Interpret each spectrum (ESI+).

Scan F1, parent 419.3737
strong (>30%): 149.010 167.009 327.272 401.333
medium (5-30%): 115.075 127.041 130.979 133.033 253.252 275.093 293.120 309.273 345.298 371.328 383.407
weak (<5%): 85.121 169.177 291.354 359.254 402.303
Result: Composition C24H51O5+; not identified further. A better scan would help confirm this. Much of the strong signal is not assigned to this ion. Retention 30.4 min.

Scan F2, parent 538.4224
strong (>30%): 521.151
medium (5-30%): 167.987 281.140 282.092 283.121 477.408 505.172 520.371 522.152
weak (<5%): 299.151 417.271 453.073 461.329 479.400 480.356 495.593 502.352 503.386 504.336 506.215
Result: Composition C28H61NO6P+; not identified further. A better scan would help confirm this. Much of the strong signal is not assigned to this ion. Retention 30.9 min.

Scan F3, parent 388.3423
strong (>30%): 91.054 [C7H7+] 133.086 296.331 [C20H42N+ loss of C2H4O4]
medium (5-30%): 98.933 132.920 199.228 249.719 253.994 260.231 272.942 281.240 309.238 319.901 333.124
Result: Best ion formula, uncertain: C22H46NO4+. (p = 0.77). Retention 30.6 min.

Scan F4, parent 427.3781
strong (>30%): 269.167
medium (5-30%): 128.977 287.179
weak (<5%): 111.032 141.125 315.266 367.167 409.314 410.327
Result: Composition C26H51O4+; not identified further. A better scan would help confirm this. Much of the strong signal is not assigned to this ion. Retention 30.9 min.

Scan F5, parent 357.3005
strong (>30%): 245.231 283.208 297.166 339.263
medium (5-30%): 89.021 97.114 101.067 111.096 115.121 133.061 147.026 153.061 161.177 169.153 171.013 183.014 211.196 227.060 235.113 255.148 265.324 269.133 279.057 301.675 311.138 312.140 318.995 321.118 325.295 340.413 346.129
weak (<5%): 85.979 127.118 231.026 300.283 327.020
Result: Composition C21H41O4+; not identified further. A better scan would help confirm this. Retention 30.4 min.

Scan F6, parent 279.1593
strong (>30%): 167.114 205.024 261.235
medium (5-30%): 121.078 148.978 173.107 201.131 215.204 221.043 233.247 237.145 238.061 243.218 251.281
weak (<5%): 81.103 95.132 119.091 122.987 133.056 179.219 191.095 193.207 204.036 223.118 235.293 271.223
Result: Composition C16H23O4+; not identified further. A better scan would help confirm this. Much of the strong signal is not assigned to this ion. Retention 30.5 min.

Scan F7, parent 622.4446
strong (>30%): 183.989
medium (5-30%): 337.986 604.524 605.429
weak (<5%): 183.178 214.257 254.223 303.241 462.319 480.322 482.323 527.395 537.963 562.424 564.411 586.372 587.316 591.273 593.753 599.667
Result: Best ion formula, uncertain: C32H65NO8P+. A better scan would help confirm this. Retention 30.4 min.

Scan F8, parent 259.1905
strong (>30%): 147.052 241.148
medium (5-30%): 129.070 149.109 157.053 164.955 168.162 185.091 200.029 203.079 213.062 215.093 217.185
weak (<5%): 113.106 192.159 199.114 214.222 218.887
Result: Best ion formula, uncertain: C14H27O4+. Another ion of the same compound would help confirm this. Much of the strong signal is not assigned to this ion. Retention 30.7 min.

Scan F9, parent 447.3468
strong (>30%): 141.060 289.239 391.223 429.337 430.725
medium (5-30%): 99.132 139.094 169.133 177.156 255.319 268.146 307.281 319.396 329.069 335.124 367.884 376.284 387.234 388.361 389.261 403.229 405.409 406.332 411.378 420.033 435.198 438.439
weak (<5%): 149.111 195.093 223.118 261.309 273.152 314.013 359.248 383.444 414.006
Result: Best ion formula, uncertain: C28H47O4+. Retention 30.6 min.

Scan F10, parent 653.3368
strong (>30%): 117.010 245.093 [C11H18O4P+] 353.187 [C19H30O4P+] 383.198 [C20H32O5P+] 391.107 [C16H25O7P2+] 447.169 [C20H33O7P2+] 653.337 [C34H55O8P2+ (precursor)]
medium (5-30%): 147.020 [C5H8O3P+] 184.073 189.031 [C7H10O4P+] 211.051 [C10H12O3P+] 241.062 [C11H14O4P+] 259.013 [C6H13O7P2+] 297.124 [C15H22O4P+] 323.177 [C18H28O3P+] 335.043 [C12H17O7P2+] 361.096 [C15H23O6P2+] 369.182 [C19H30O5P+] 401.208 417.158 [C19H31O6P2+]
weak (<5%): 147.080 159.020 [C6H8O3P+] 165.031 [C5H10O4P+] 215.083 255.077 267.114 [C14H20O3P+] 301.157 597.276
Result: Best ion formula, uncertain: C34H55O8P2+. (p = 0.57). Retention 31.2 min.

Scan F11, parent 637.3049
strong (>30%): 337.023 [C11H15O8P2+] 393.086 [C15H23O8P2+] 469.117 [C21H27O8P2+] 525.179 [C25H35O8P2+] 581.242 [C29H43O8P2+ loss of C4H8]
medium (5-30%): 147.117 [C11H15+] 239.046 [C11H12O4P+] 295.109 [C15H20O4P+] 329.243 330.245 637.301 [C33H51O8P2+ (precursor)]
weak (<5%): 184.073 189.164 331.248 413.055 449.148
Result: Best ion formula, uncertain: C33H51O8P2+. (p = 0.58). Retention 30.0 min.
Chance of each structure for C33H50O8P2 [M+H]+: 28% CC(C)(C)c1ccc(OP2(=O)OCC3(CO2)COP(=O)(Oc2ccc(C(C)(C)C)cc2C(C)(C)C)OC3)c(C(C)(C)C)c1 | 72% something else

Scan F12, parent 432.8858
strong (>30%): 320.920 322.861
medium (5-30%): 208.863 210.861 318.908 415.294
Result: Likely inorganic or metal-containing ion. (p = 0.80). Retention 30.4 min.

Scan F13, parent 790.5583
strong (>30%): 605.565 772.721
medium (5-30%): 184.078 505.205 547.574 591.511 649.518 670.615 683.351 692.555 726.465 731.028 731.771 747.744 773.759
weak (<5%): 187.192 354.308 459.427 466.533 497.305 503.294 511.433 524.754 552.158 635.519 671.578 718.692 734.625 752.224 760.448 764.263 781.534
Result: Best ion formula, uncertain: C42H81NO10P+. Retention 31.1 min.

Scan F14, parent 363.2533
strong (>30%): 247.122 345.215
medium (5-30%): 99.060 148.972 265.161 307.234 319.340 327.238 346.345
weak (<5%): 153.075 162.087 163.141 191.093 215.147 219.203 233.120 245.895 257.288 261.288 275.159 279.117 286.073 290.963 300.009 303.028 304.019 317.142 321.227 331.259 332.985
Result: Composition C22H35O4+; not identified further. A better scan would help confirm this. Much of the strong signal is not assigned to this ion. Retention 30.7 min.

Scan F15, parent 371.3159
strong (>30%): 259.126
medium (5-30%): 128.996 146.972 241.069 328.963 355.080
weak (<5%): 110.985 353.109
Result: Composition C22H43O4+; not identified further. A better scan would help confirm this. Much of the strong signal is not assigned to this ion. Retention 30.5 min.

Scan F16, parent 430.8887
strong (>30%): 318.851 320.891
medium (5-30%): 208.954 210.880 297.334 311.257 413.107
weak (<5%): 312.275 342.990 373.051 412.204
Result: Likely inorganic or metal-containing ion. A better scan would help confirm this. (p = 0.78). Retention 30.2 min.

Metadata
Species: Homo sapiens
Acquired on: LTQ Orbitrap Velos
Time: 7 h
Method: lipidomics LC-MS/MS, positive mode, C18 column, LTQ Orbitrap Velos
Strain: Calu-3
Material: cultured lung cells, lipid extract
Extract: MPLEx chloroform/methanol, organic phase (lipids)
Treatment: mock infection
Study: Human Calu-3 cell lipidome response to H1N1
Tags: omics, lipidomics, H7N9
